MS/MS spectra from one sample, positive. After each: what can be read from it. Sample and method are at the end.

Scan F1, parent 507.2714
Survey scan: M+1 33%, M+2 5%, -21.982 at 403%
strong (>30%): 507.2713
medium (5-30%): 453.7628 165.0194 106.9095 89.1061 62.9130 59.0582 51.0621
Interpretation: Ion formula C29H40NaO6+; adduct and structure open. Another ion of the same compound would help confirm this. Observed at 9.6 min. Energy setting: 30.

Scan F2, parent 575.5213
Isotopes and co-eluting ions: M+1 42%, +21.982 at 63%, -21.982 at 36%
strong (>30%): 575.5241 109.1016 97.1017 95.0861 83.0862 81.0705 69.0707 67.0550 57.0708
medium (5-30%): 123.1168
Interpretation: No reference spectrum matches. Ranked ion formulas (unconfirmed): C38H71OS+ (score 0.36, explains 100%). Low-mass fragments fit 123.1168 C9H15+, 109.1016 C8H13+, 97.1017 C7H13+, 95.0861 C7H11+, 83.0862 C6H11+, 81.0705 C6H9+, 69.0707 C5H9+, 67.0550 C5H7+, 57.0708 C4H9+. Observed at 11.5 min. Energy setting: 30.

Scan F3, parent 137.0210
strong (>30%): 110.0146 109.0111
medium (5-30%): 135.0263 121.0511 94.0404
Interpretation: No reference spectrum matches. No formula scored well. The spectrum may be mixed. Observed at 11.7 min. Energy setting: 30.

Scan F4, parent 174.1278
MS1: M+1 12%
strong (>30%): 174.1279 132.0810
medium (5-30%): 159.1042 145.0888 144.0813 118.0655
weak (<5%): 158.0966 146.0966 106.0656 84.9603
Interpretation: [M+H]+ of C12H15N, probably 2,2,4-Trimethyl-1,2-dihydroquinoline, CC1=CC(C)(C)Nc2ccccc21. Likely class: Quinolines and derivatives. (p = 0.88). Observed at 4.9 min. Energy setting: 30.
Ranked candidates for C12H15N [M+H]+: 2,2,4-Trimethyl-1,2-dihydroquinoline, CC1=CC(C)(C)Nc2ccccc21: 88%; something else: 12%
Fragment ions: 106.0656: C7H8N+; 118.0655: C8H8N+; 132.0810: C9H10N+; 144.0813: C10H10N+; 145.0888: C10H11N+•; 146.0966: C10H12N+; 158.0966: C11H12N+; 159.1042: C11H13N+•; 174.1279: precursor

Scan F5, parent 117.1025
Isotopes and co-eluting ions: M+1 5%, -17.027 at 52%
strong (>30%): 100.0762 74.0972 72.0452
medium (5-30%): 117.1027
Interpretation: [M+H]+ of C5H12N2O, probably 1,1-diethylurea, CCN(CC)C(N)=O. Likely class: Organic carbonic acids and derivatives. (p = 0.75). Observed at 8.5 min. Energy setting: 30.
Ranked candidates for C5H12N2O [M+H]+: 1,1-diethylurea, CCN(CC)C(N)=O: 75%; something else: 25%
Fragment ions: 72.0452: C3H6NO+; 74.0972: C4H12N+; 100.0762: C5H10NO+; 117.1027: precursor

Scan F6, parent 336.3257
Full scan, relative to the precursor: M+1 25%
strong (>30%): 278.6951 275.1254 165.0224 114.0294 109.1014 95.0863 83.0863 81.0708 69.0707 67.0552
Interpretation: Best ion formula, uncertain: C22H42NO+. (p = 0.87). Observed at 9.6 min. Energy setting: 30.
Fragment ions: 67.0552: C5H7+; 69.0707: C5H9+; 81.0708: C6H9+; 83.0863: C6H11+; 95.0863: C7H11+; 109.1014: C8H13+

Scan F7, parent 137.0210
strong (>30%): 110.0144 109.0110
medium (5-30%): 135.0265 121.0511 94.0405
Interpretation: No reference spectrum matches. No formula scored well. The spectrum may be mixed. Observed at 12.3 min. Energy setting: 30.

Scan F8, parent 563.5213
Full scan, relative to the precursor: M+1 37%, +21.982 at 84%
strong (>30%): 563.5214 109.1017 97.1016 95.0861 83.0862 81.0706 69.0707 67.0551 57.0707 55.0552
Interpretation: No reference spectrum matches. Ranked ion formulas (unconfirmed): C37H71OS+ (score 0.36, explains 100%). Low-mass fragments fit 109.1017 C8H13+, 97.1016 C7H13+, 95.0861 C7H11+, 83.0862 C6H11+, 81.0706 C6H9+, 69.0707 C5H9+, 67.0551 C5H7+, 57.0707 C4H9+, 55.0552 C4H7+. Observed at 12.4 min. Energy setting: 30.

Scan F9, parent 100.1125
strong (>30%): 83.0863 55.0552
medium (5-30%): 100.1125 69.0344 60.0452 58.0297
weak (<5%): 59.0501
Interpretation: Ion formula C6H14N+; adduct and structure open. This scan alone may not settle the call. (p = 0.95) The spectrum may be mixed. Observed at 9.3 min. Energy setting: 30.
Fragment ions: 55.0552: C4H7+; 83.0863: C6H11+; 100.1125: precursor

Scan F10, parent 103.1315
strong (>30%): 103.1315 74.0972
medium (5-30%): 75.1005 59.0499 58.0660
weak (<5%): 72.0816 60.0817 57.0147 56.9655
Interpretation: [M+H]+ of C6H15N; best candidate, uncertain: Triethylamine, CCN(CC)CC. Likely class: Organonitrogen compounds. The selected precursor is its M+1 isotope peak. (p = 0.63). Observed at 9.3 min. Energy setting: 30.

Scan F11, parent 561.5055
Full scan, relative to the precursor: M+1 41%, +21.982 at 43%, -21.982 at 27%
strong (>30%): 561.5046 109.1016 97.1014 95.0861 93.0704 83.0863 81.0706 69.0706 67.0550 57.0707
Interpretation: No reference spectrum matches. No formula scored well. Low-mass fragments fit 109.1016 C8H13+, 97.1014 C7H13+, 95.0861 C7H11+, 93.0704 C7H9+, 83.0863 C6H11+, 81.0706 C6H9+, 69.0706 C5H9+, 67.0550 C5H7+, 57.0707 C4H9+. Observed at 11.1 min. Energy setting: 30.

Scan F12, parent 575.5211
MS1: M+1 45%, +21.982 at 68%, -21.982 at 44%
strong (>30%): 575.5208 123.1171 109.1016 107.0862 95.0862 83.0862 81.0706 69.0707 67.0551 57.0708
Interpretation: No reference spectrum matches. No formula scored well. Low-mass fragments fit 123.1171 C9H15+, 109.1016 C8H13+, 107.0862 C8H11+, 95.0862 C7H11+, 83.0862 C6H11+, 81.0706 C6H9+, 69.0707 C5H9+, 67.0551 C5H7+, 57.0708 C4H9+. Observed at 12.5 min. Energy setting: 30.

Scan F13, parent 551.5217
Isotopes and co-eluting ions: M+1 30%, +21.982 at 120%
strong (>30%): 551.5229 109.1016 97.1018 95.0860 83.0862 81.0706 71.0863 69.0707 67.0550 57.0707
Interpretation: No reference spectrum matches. Ranked ion formulas (unconfirmed): C36H71OS+ (score 0.29, explains 90%). Low-mass fragments fit 109.1016 C8H13+, 97.1018 C7H13+, 95.0860 C7H11+, 83.0862 C6H11+, 81.0706 C6H9+, 71.0863 C5H11+, 69.0707 C5H9+, 67.0550 C5H7+, 57.0707 C4H9+. Observed at 10.5 min. Energy setting: 30.

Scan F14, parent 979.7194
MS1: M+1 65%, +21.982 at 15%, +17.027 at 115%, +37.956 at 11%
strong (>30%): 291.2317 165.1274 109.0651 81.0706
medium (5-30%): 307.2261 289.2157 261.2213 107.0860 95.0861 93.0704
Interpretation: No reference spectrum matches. No formula scored well. Low-mass fragments fit 109.0651 C7H9O+, 107.0860 C8H11+, 95.0861 C7H11+, 93.0704 C7H9+, 81.0706 C6H9+. Observed at 11.1 min. Energy setting: 30.

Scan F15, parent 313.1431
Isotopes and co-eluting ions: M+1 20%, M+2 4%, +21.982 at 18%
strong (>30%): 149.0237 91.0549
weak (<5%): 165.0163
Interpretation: [M+H]+ of C19H20O4; a weak lead is Benzyl butyl phthalate, CCCCOC(=O)c1ccccc1C(=O)OCc1ccccc1 or something close to it. Likely class: Benzene and substituted derivatives. (p = 0.64). Observed at 9.7 min. Energy setting: 30.
Ranked candidates for C19H20O4 [M+H]+: Benzyl butyl phthalate, CCCCOC(=O)c1ccccc1C(=O)OCc1ccccc1: 64%; something else: 36%
Fragment ions: 91.0549: C7H7+; 149.0237: C8H5O3+

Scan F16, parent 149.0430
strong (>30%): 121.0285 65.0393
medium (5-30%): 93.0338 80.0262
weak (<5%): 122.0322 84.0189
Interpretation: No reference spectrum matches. No formula scored well. Low-mass fragments fit 65.0393 C5H5+. The spectrum may be mixed. Observed at 8.8 min. Energy setting: 30.

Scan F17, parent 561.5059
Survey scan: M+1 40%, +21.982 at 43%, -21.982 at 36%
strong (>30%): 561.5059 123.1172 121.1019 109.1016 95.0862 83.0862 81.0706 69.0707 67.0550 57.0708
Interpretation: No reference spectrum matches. Ranked ion formulas (unconfirmed): C37H69OS+ (score 0.42, explains 100%). Low-mass fragments fit 123.1172 C9H15+, 121.1019 C9H13+, 109.1016 C8H13+, 95.0862 C7H11+, 83.0862 C6H11+, 81.0706 C6H9+, 69.0707 C5H9+, 67.0550 C5H7+, 57.0708 C4H9+. Observed at 12.2 min. Energy setting: 30.

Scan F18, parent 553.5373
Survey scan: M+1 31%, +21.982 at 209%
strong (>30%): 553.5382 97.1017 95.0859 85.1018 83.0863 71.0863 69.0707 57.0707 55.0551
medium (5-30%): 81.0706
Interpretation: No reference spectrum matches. No formula scored well. Low-mass fragments fit 97.1017 C7H13+, 95.0859 C7H11+, 85.1018 C6H13+, 83.0863 C6H11+, 81.0706 C6H9+, 71.0863 C5H11+, 69.0707 C5H9+, 57.0707 C4H9+, 55.0551 C4H7+. Observed at 12.4 min. Energy setting: 30.

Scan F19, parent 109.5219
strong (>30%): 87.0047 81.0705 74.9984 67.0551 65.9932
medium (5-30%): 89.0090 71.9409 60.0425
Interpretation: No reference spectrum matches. No formula scored well. The spectrum may be mixed. Observed at 9.0 min. Energy setting: 30.

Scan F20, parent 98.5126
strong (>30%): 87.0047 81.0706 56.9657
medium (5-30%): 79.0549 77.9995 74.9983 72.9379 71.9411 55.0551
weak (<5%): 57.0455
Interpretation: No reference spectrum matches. No formula scored well. The spectrum may be mixed. Observed at 7.5 min. Energy setting: 30.

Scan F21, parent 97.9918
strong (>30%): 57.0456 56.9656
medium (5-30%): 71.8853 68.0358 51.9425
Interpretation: Reads as inorganic or metal-containing ion. (p = 0.65). Observed at 9.1 min. Energy setting: 30.

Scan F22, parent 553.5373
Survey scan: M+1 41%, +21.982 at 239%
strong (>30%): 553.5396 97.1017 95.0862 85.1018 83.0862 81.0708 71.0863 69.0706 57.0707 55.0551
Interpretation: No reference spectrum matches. No formula scored well. Low-mass fragments fit 97.1017 C7H13+, 95.0862 C7H11+, 85.1018 C6H13+, 83.0862 C6H11+, 81.0708 C6H9+, 71.0863 C5H11+, 69.0706 C5H9+, 57.0707 C4H9+, 55.0551 C4H7+. Observed at 12.0 min. Energy setting: 30.

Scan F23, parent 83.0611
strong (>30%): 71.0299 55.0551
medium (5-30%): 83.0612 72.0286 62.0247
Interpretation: Best ion formula, uncertain: C4H7N2+. Some main peaks are unassigned, so the spectrum may be mixed. The spectrum may be mixed. Observed at 7.3 min. Energy setting: 30.

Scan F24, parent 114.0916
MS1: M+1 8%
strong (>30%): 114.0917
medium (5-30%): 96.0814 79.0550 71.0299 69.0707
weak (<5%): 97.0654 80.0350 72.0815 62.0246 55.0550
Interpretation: Ion formula C6H12NO+; adduct and structure open. (p = 1.00). Observed at 9.2 min. Energy setting: 30.
Fragment ions: 55.0550: C4H7+; 69.0707: C5H9+; 72.0815: C4H10N+; 79.0550: C6H7+; 96.0814: C6H10N+; 97.0654: C6H9O+; 114.0917: precursor

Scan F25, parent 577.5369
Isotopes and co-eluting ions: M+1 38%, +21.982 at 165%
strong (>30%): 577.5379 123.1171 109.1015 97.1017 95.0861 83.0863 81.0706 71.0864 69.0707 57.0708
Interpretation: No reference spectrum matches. Ranked ion formulas (unconfirmed): C38H73OS+ (score 0.24, explains 94%). Low-mass fragments fit 123.1171 C9H15+, 109.1015 C8H13+, 97.1017 C7H13+, 95.0861 C7H11+, 83.0863 C6H11+, 81.0706 C6H9+, 71.0864 C5H11+, 69.0707 C5H9+, 57.0708 C4H9+. Observed at 12.7 min. Energy setting: 30.

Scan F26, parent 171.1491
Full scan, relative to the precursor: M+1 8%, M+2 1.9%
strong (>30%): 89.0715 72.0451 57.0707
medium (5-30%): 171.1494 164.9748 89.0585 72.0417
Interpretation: Best ion formula, uncertain: C9H19N2O+. (p = 0.85). Observed at 11.0 min. Energy setting: 30.
Ranked candidates for C9H18N2O [M+H]+: N,N,4,4,6-pentamethyl-5,6-dihydro-1,3-oxazin-2-amine, CC1CC(C)(C)N=C(N(C)C)O1: 9%; 3-Cyclohexyl-1,1-dimethylurea, CN(C)C(=O)NC1CCCCC1: 5%; something else: 86%
Fragment ions: 57.0707: C4H9+; 72.0451: C3H6NO+; 89.0715: C3H9N2O+; 171.1494: precursor

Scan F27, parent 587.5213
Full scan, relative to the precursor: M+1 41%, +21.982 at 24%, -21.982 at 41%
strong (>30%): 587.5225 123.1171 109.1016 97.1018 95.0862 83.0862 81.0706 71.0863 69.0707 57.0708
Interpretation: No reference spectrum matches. Ranked ion formulas (unconfirmed): C39H71OS+ (score 0.40, explains 96%). Low-mass fragments fit 123.1171 C9H15+, 109.1016 C8H13+, 97.1018 C7H13+, 95.0862 C7H11+, 83.0862 C6H11+, 81.0706 C6H9+, 71.0863 C5H11+, 69.0707 C5H9+, 57.0708 C4H9+. Observed at 11.3 min. Energy setting: 30.

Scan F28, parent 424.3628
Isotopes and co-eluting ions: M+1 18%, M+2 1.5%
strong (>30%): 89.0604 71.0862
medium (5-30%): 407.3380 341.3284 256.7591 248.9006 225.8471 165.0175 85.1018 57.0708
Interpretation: [M+NH4]+ of C22H46O6; a weak lead is Laureth-5, CCCCCCCCCCCCOCCOCCOCCOCCOCCO or something close to it. Likely class: Organooxygen compounds. (p = 0.54). Observed at 9.7 min. Energy setting: 30.
Ranked candidates for C22H46O6 [M+NH4]+: Laureth-5, CCCCCCCCCCCCOCCOCCOCCOCCOCCO: 54%; CCCCCCCCC(C)CCOCCOCCOCCOCCOCCO: 5%; CCCCCCC(C)CCCCOCCOCCOCCOCCOCCO: 4%; CCCCCC(C)CCCCCOCCOCCOCCOCCOCCO: 4%; something else: 33%
Fragment ions: 57.0708: C4H9+; 71.0862: C5H11+; 85.1018: C6H13+; 407.3380: C22H47O6+

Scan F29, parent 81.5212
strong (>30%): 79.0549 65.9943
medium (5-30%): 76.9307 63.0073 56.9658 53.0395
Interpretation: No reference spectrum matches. No formula scored well. Observed at 9.1 min. Energy setting: 30.

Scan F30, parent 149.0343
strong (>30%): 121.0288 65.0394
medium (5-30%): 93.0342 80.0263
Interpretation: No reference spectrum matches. No formula scored well. Low-mass fragments fit 93.0342 C6H5O+, 65.0394 C5H5+. The spectrum may be mixed. Observed at 8.9 min. Energy setting: 30.

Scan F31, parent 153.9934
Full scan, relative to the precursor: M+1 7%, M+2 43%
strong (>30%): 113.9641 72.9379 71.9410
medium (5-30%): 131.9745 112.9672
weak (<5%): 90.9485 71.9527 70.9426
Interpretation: Reads as inorganic or metal-containing ion. (p = 0.80). Observed at 4.2 min. Energy setting: 30.

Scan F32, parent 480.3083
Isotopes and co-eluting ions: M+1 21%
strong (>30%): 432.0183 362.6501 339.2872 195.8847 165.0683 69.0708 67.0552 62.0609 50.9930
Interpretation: Best ion formula, uncertain: C23H47NO7P+. Likely class: Glycerophospholipids. (p = 0.87). Observed at 8.1 min. Energy setting: 30.
Fragment ions: 62.0609: C2H8NO+; 67.0552: C5H7+; 69.0708: C5H9+; 165.0683: C6H14O3P+

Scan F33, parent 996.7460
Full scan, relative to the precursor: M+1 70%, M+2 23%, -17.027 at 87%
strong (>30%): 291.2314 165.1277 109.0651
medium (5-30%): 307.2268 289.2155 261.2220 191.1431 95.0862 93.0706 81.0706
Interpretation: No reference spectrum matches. No formula scored well. Low-mass fragments fit 109.0651 C7H9O+, 95.0862 C7H11+, 93.0706 C7H9+, 81.0706 C6H9+. Observed at 11.1 min. Energy setting: 30.

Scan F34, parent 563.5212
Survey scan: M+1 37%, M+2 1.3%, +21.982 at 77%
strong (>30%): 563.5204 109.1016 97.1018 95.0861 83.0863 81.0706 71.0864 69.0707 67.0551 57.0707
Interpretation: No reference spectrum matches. No formula scored well. Low-mass fragments fit 109.1016 C8H13+, 97.1018 C7H13+, 95.0861 C7H11+, 83.0863 C6H11+, 81.0706 C6H9+, 71.0864 C5H11+, 69.0707 C5H9+, 67.0551 C5H7+, 57.0707 C4H9+. Observed at 10.7 min. Energy setting: 30.

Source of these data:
Instrument: Thermo Q Exactive Orbitrap
Sample: run type: pooled QC; method: positive mode, reversed phase; chromatography: Reversed phase; Acquity UPLC HSS T3 (150 x 2.1mm,1.8um); material: Cultured cells
Project: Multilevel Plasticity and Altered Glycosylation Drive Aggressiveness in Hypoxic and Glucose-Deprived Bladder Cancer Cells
